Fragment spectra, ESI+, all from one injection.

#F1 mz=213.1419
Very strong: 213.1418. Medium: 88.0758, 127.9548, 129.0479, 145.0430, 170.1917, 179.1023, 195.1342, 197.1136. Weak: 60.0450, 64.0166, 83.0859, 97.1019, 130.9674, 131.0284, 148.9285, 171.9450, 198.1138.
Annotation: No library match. No confident formula. Low-mass fragments fit 97.1019 C7H13+, 83.0859 C6H11+. RT = 6.6 min

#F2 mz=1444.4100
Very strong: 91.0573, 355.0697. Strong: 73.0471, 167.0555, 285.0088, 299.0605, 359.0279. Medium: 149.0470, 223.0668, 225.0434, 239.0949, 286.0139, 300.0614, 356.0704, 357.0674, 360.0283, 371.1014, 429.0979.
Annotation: Reads as siloxane background ion. Confidence 0.95. RT = 6.6 min

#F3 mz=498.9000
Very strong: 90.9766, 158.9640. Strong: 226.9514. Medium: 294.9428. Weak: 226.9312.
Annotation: Likely salt cluster ion: C7H3O10F6Na6+. Confidence 0.96. RT = 6.6 min

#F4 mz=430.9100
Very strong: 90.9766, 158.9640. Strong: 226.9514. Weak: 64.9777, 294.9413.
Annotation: Reads as inorganic or metal-containing ion. Confidence 0.80. RT = 6.7 min

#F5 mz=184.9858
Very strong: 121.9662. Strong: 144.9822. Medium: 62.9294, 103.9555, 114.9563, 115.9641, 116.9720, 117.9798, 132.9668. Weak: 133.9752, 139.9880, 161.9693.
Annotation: Reads as inorganic or metal-containing ion. Confidence 0.80. RT = 6.7 min

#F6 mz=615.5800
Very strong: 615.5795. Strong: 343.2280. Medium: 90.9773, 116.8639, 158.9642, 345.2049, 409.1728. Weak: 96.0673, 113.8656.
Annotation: Composition C38H76N2NaO2+; not identified further. Another ion of the same compound would help confirm this. RT = 6.7 min

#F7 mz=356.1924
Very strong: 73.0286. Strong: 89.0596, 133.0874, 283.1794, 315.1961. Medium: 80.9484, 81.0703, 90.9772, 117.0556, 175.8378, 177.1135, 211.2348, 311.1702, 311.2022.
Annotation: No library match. No confident formula. Low-mass fragments fit 89.0596 C4H9O2+, 81.0703 C6H9+, 73.0286 C3H5O2+. RT = 6.7 min

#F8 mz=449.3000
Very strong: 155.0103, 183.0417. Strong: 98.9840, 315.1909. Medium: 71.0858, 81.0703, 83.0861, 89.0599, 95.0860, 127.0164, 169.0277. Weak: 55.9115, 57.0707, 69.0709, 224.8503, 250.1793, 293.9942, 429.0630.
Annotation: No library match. Ranked ion formulas (unconfirmed): C23H46O6P+, score 0.15. Low-mass fragments fit 95.0860 C7H11+, 89.0599 C4H9O2+, 83.0861 C6H11+, 81.0703 C6H9+, 71.0858 C5H11+. RT = 6.7 min

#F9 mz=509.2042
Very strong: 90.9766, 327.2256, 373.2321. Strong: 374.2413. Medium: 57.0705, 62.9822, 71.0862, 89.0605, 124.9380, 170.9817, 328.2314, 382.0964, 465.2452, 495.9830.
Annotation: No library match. No confident formula. Low-mass fragments fit 89.0605 C4H9O2+, 71.0862 C5H11+, 57.0705 C4H9+. RT = 6.7 min

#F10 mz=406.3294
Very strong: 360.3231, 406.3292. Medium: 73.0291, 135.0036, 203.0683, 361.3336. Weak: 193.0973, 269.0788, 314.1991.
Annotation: Tentative composition C25H44NO3+. A better scan would help confirm this. RT = 6.8 min

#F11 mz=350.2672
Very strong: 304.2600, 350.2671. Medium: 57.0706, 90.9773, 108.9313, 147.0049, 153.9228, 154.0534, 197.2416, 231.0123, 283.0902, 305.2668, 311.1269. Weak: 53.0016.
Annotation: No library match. No confident formula. Losses from the precursor: CH2O2 to 304.2600. Low-mass fragments fit 57.0706 C4H9+. RT = 6.8 min

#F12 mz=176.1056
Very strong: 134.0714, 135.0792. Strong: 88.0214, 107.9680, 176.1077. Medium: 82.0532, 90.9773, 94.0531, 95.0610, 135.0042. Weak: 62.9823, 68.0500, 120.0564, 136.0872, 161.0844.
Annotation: Tentative composition C11H14NO+. Confidence 0.86. RT = 6.8 min.
Peak formulas, by exact mass: 176.1077 C11H14NO+ (precursor); 134.0714 C9H10O+•; 68.0500 C4H6N+

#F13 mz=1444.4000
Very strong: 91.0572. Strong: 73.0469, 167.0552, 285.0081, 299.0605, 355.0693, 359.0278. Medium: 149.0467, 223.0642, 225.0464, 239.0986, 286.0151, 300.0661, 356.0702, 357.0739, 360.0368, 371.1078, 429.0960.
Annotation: Reads as siloxane background ion. Confidence 0.95. RT = 6.8 min

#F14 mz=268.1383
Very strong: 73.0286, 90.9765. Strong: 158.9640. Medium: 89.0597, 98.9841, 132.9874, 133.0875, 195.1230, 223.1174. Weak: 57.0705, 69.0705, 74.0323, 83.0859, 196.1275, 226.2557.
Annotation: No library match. No confident formula. Low-mass fragments fit 89.0597 C4H9O2+, 73.0286 C3H5O2+. RT = 6.8 min

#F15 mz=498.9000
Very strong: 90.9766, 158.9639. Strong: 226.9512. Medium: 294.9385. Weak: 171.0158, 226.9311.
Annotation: Likely salt cluster ion: C7H3O10F6Na6+. Confidence 0.96. RT = 6.8 min

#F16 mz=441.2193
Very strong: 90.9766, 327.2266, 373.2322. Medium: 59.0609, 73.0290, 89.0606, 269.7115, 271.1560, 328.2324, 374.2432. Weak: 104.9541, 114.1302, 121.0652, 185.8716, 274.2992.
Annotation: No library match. No confident formula. Low-mass fragments fit 89.0606 C4H9O2+, 73.0290 C3H5O2+, 59.0609 C2H7N2+. RT = 6.8 min

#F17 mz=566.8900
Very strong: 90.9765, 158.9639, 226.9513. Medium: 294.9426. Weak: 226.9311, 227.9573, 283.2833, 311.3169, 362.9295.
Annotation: Reads as inorganic or metal-containing ion. Confidence 0.80. RT = 6.9 min

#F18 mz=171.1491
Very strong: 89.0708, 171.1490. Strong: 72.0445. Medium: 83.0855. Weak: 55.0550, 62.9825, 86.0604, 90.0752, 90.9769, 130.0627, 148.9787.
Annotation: Ion C9H19N2O+, likely [M+H]+ of C9H18N2O; structure open. Confidence 0.89. RT = 6.9 min.
Chance of each structure for C9H18N2O [M+H]+: 3-Cyclohexyl-1,1-dimethylurea, CN(C)C(=O)NC1CCCCC1 (0.28); other (0.72)
Peak formulas, by exact mass: 171.1490 C9H19N2O+ (precursor); 89.0708 C3H9N2O+ (C6H10 lost); 83.0855 C6H11+ (C3H8N2O lost); 72.0445 C3H6NO+ (C6H13N lost); 55.0550 C4H7+

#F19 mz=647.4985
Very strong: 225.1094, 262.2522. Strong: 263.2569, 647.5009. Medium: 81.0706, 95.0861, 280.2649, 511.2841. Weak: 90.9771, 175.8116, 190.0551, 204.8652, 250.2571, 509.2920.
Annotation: Tentative composition C38H67N2O6+. Confidence 0.61. RT = 7.0 min.
Peak formulas, by exact mass: 647.5009 C38H67N2O6+ (precursor); 280.2649 C18H34NO+; 262.2522 C18H32N+; 225.1094 C7H17N2O6+; 95.0861 C7H11+; 81.0706 C6H9+

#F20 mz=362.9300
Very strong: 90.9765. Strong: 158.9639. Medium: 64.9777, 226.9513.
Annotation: Likely salt cluster ion: C2H9O10SNa6+. Confidence 0.97. RT = 7.0 min

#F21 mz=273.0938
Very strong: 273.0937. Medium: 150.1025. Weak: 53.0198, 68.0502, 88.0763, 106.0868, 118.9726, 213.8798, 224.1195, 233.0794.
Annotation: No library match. No confident formula. Low-mass fragments fit 68.0502 C4H6N+. RT = 7.0 min

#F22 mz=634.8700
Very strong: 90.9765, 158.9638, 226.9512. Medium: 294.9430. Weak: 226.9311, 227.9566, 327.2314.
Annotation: Reads as inorganic or metal-containing ion. Confidence 0.80. RT = 7.0 min

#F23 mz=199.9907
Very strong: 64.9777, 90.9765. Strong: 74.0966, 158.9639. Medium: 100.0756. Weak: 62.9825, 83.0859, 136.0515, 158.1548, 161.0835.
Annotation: Reads as inorganic or metal-containing ion. Confidence 0.80. RT = 7.0 min

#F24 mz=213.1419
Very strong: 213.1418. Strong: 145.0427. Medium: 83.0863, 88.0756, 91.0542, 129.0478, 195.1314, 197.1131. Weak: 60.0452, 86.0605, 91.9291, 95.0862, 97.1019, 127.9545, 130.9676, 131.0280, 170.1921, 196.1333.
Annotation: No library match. No confident formula. Losses from the precursor: H2O to 195.1314. Low-mass fragments fit 97.1019 C7H13+, 95.0862 C7H11+, 83.0863 C6H11+. RT = 7.0 min

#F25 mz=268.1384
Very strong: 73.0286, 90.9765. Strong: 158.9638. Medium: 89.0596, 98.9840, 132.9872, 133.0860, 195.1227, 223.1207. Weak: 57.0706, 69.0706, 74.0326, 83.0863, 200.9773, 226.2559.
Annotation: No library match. No confident formula. Low-mass fragments fit 89.0596 C4H9O2+, 73.0286 C3H5O2+. RT = 7.0 min

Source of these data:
Sample origin: Homo sapiens
Acquired on: Q Exactive
Preparation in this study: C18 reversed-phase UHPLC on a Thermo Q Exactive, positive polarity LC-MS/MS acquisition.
Material: feces
Method: C18 RP-UHPLC, positive mode, Q Exactive
Dataset: ONR HumanStudy
